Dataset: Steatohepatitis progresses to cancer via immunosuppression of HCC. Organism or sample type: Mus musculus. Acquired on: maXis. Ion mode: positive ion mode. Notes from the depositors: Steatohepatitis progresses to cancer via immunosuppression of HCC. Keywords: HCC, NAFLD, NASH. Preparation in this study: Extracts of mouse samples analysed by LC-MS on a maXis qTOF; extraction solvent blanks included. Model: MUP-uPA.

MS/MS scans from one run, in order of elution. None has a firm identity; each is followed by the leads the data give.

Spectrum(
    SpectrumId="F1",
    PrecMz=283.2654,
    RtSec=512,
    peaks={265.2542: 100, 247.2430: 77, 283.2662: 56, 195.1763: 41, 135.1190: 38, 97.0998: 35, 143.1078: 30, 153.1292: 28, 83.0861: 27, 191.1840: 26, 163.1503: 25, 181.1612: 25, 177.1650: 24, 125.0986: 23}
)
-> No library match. No formula scored well. Neutral losses: H2O to 265.2542, 2 H2O to 247.2430. Fragments with one fitting formula: 143.1078 C8H15O2+, 83.0861 C6H11+.

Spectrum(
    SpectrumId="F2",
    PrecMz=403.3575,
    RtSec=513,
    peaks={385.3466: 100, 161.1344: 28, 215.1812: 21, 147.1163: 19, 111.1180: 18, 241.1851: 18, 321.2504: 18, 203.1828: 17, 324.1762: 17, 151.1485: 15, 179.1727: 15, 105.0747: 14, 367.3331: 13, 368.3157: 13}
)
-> The ion is C27H47O2+. Much of the strong signal is not assigned to this ion.

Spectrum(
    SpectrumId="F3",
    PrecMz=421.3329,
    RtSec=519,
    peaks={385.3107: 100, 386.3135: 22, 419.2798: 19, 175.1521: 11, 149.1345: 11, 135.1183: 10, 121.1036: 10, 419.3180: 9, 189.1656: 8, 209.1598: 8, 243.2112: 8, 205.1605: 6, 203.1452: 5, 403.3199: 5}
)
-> Ion C26H45O4+, likely [M+H]+ of C26H44O4; structure open.
Annotated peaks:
- 135.1183 C10H15+
- 205.1605 C14H21O+
- 243.2112 C18H27+
- 385.3107 C26H41O2+
- 403.3199 C26H43O3+
Possible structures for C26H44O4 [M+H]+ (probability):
- Obeticholic acid, CCC1C(O)C2C3CCC(C(C)CCC(=O)O)C3(C)CCC2C2(C)CCC(O)CC12: 10%
- CCOC(=O)CCC(C)C1CCC2C3CCC4CC(O)CCC4(C)C3CC(O)C12C: 8%
- CCOC(=O)CCC(C)C1CCC2C3C(O)CC4CC(O)CCC4(C)C3CCC12C: 8%
- Dihomohyodeoxycholic acid, CC(CCCCC(=O)O)C1CCC2C3CC(O)C4CC(O)CCC4(C)C3CCC12C: 4%
- not listed: 70%

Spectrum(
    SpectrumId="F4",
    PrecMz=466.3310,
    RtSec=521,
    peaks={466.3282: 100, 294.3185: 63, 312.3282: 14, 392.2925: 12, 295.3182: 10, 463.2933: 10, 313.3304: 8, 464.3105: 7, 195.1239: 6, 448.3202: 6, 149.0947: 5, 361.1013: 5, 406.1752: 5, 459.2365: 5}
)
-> Best ion formula, uncertain: C23H49NO6P+.

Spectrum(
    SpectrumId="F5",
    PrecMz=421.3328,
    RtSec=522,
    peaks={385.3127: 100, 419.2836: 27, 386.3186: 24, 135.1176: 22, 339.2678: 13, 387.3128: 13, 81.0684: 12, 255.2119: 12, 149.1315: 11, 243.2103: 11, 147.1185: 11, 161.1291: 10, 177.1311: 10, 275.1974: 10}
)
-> Ion C26H45O4+, likely [M+H]+ of C26H44O4; structure open. Class: Steroids and steroid derivatives.
Annotated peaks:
- 81.0684 C6H9+
- 135.1176 C10H15+
- 149.1315 C11H17+
- 243.2103 C18H27+
- 275.1974 C18H27O2+
- 339.2678 C24H35O+
- 385.3127 C26H41O2+
Possible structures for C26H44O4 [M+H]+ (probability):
- Obeticholic acid, CCC1C(O)C2C3CCC(C(C)CCC(=O)O)C3(C)CCC2C2(C)CCC(O)CC12: 30%
- CCOC(=O)CCC(C)C1CCC2C3CCC4CC(O)CCC4(C)C3CC(O)C12C: 10%
- CCC1(O)CC2CC(O)CCC2(C)C2CCC3(C)C(C(C)CCC(=O)O)CCC3C21: 5%
- COC(=O)CCC(C)C1CCC2C3C(CCC12C)C1(C)CCC(O)CC1CC3(C)O: 4%
- not listed: 51%

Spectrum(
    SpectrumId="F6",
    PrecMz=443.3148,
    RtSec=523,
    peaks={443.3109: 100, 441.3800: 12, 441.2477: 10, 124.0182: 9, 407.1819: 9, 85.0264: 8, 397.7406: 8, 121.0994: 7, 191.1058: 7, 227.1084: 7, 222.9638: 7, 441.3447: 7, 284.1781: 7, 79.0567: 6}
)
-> The ion is C26H44NaO4+. This ion alone may not settle the call.

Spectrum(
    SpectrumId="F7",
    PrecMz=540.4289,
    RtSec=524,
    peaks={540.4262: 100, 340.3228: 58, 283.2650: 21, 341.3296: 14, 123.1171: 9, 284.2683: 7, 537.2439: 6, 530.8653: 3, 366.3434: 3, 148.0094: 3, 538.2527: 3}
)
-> Ion C31H58NO6+, likely [M+H]+ of C31H57NO6; structure open. Class: Fatty Acyls.
Annotated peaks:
- 123.1171 C9H15+
- 283.2650 C18H35O2+
- 340.3228 C21H42NO2+
- 540.4262 C31H58NO6+ precursor
Possible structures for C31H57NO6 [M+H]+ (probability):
- CCCCCCCCCCCCCCCC(=O)OCCN1C(C)(C)CC(OC(=O)CCC(=O)O)CC1(C)C (in silico): 23%
- not listed: 77%

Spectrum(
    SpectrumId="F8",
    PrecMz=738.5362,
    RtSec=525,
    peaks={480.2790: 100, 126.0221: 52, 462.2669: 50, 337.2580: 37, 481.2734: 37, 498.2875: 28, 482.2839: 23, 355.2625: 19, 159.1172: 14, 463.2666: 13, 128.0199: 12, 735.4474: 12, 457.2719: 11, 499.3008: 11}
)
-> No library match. No formula scored well. Fragments with one fitting formula: 159.1172 C12H15+.

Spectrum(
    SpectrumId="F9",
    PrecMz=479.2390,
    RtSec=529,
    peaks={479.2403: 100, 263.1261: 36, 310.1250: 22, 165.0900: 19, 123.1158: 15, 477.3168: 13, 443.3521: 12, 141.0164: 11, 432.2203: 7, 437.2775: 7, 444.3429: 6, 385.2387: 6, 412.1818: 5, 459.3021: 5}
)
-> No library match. No formula scored well.

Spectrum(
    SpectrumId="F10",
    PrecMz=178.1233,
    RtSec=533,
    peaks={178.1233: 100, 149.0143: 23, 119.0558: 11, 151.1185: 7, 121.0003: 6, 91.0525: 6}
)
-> Best ion formula, uncertain: C11H16NO+.

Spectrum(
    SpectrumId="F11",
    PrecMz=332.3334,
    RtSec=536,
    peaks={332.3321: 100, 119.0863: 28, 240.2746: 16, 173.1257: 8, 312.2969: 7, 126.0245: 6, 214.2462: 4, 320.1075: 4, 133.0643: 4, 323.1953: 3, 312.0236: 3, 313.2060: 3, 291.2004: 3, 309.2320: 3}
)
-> Best ion formula, uncertain: C23H42N+. This scan alone may not settle the call.

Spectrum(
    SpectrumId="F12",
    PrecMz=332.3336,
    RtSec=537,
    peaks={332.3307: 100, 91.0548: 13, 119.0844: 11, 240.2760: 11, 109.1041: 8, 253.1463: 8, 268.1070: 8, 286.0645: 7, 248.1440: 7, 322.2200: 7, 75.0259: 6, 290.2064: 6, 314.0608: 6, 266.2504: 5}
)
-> Best ion formula, uncertain: C23H42N+. This scan alone may not settle the call.

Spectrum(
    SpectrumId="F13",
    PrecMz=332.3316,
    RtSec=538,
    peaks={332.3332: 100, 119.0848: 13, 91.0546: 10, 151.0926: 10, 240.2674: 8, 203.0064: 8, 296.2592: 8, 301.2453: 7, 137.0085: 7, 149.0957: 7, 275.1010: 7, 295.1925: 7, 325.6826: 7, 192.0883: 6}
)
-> Best ion formula, uncertain: C23H42N+.

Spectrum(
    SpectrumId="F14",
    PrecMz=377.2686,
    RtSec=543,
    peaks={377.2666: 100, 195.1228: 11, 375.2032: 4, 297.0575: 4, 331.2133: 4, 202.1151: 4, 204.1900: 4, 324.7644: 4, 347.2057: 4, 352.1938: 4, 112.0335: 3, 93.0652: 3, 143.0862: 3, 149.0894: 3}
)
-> Best ion formula, uncertain: C23H37O4+. This scan alone may not settle the call.

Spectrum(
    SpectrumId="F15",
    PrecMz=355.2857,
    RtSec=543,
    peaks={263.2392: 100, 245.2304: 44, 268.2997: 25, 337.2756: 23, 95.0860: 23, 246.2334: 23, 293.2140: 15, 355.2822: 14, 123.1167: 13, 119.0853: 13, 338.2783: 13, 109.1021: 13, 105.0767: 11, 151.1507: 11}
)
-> Likely the lipid MG 18:2 (C21H38O4, [M+H]+).
Annotated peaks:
- 95.0860 C7H11+
- 109.1021 C8H13+
- 119.0853 C9H11+
- 123.1167 C9H15+
- 263.2392 C18H31O+
- 293.2140 C18H29O3+
- 337.2756 C21H37O3+
- 355.2822 C21H39O4+ precursor

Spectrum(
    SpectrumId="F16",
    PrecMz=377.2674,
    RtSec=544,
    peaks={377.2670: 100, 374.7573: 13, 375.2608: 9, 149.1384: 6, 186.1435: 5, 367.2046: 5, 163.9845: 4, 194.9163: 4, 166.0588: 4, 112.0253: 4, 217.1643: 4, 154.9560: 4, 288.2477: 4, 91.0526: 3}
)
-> Best ion formula, uncertain: C23H37O4+. This scan alone may not settle the call.

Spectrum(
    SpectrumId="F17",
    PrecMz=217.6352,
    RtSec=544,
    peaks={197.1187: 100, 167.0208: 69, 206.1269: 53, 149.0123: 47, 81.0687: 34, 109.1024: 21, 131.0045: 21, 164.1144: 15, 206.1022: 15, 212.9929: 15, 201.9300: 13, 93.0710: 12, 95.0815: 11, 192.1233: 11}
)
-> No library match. No formula scored well.

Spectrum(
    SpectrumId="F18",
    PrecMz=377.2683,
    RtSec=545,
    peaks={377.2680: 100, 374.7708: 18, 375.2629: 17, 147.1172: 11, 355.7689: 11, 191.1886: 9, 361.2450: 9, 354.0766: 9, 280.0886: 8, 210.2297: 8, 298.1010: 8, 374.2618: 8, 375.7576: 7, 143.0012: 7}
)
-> Best ion formula, uncertain: C23H37O4+. This scan alone may not settle the call.

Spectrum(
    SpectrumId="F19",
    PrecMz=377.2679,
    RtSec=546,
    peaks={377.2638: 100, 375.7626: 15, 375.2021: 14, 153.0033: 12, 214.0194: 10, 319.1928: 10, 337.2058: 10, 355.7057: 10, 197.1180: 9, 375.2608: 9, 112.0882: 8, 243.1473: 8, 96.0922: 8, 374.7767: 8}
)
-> Best ion formula, uncertain: C23H37O4+. This scan alone may not settle the call.

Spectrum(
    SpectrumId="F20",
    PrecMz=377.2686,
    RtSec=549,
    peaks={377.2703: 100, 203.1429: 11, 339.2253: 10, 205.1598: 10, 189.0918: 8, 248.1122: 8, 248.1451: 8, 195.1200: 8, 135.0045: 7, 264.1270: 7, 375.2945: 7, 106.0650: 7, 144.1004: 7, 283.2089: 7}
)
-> Best ion formula, uncertain: C21H38NaO4+. This ion alone may not settle the call.

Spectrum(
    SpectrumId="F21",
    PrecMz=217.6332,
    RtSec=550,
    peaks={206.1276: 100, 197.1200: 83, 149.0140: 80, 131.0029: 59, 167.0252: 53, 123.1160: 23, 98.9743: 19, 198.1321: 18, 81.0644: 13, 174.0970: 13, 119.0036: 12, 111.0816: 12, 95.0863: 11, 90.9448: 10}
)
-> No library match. No formula scored well.

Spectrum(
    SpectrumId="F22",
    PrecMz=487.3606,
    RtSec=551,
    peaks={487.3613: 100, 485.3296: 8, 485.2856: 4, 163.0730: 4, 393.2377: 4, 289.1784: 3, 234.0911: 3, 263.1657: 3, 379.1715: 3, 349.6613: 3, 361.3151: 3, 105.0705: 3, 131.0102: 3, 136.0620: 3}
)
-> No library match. No formula scored well. Fragments with one fitting formula: 105.0705 C8H9+.

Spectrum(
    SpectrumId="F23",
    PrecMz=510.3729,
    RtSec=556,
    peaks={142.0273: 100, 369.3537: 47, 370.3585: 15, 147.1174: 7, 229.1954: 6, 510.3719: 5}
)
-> Likely CC(C)CCCC(C)C1CCC2C3CC=C4CC(OP(=O)(O)OCCN)CCC4(C)C3CCC12C or a close isomer (C29H52NO4P, [M+H]+).
Annotated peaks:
- 147.1174 C11H15+
- 229.1954 C17H25+
- 369.3537 C27H45+
- 510.3719 C29H53NO4P+ precursor
Possible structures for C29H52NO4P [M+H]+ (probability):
- CC(C)CCCC(C)C1CCC2C3CC=C4CC(OP(=O)(O)OCCN)CCC4(C)C3CCC12C: 35%
- not listed: 65%

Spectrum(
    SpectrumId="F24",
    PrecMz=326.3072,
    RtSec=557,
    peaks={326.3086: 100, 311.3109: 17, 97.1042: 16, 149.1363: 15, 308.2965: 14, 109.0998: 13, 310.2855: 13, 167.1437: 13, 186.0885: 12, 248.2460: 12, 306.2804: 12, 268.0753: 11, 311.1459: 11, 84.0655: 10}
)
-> Best ion formula, uncertain: C20H40NO2+.

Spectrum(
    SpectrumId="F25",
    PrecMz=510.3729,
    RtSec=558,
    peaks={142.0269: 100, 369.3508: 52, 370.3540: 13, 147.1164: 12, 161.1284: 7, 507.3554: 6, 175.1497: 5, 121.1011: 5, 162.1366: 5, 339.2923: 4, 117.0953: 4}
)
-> Likely CC(C)CCCC(C)C1CCC2C3CC=C4CC(OP(=O)(O)OCCN)CCC4(C)C3CCC12C or a close isomer (C29H52NO4P, [M+H]+). Class: Steroids and steroid derivatives.
Annotated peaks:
- 121.1011 C9H13+
- 147.1164 C11H15+
- 175.1497 C13H19+
- 369.3508 C27H45+
Possible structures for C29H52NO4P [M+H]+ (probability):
- CC(C)CCCC(C)C1CCC2C3CC=C4CC(OP(=O)(O)OCCN)CCC4(C)C3CCC12C: 34%
- not listed: 66%

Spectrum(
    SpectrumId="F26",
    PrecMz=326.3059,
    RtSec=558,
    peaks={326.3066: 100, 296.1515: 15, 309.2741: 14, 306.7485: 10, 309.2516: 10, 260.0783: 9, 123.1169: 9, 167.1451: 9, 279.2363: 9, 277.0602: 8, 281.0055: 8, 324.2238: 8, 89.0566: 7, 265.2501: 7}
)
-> Best ion formula, uncertain: C20H40NO2+.

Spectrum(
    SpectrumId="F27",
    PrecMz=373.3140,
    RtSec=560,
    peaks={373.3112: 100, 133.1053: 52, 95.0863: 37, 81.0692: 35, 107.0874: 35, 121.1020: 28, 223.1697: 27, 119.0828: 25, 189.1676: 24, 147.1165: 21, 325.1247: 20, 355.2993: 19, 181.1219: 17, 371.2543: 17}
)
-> Best ion formula, uncertain: C25H41O2+. This scan alone may not settle the call. Much of the strong signal is not assigned to this ion.

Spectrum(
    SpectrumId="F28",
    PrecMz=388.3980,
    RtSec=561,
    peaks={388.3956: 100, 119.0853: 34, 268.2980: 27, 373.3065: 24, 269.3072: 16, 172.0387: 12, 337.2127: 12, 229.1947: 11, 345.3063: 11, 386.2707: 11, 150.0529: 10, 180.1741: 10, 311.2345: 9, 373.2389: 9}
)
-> Best ion formula, uncertain: C27H50N+. This scan alone may not settle the call.

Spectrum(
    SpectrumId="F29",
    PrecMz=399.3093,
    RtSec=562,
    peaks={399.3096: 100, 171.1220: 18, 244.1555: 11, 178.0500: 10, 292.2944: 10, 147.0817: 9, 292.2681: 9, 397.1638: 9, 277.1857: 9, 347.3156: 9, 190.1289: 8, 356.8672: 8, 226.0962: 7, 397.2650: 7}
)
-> Best ion formula, uncertain: C23H43O5+. This ion alone may not settle the call.
